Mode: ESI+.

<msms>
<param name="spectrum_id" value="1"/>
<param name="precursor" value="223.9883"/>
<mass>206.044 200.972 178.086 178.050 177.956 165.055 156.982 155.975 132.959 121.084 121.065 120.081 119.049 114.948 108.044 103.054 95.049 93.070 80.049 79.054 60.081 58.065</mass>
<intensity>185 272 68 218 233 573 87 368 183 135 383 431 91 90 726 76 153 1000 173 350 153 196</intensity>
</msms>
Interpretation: No annotation. Retention 2.0 min.

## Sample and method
Organism: Mus musculus
MS platform: Q Exactive
Preparation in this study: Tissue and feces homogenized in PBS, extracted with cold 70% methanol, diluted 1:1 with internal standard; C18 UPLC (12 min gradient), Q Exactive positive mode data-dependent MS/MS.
Extract: 70% methanol
Material: cecum
Dataset: BAAT knockout mouse metabolome
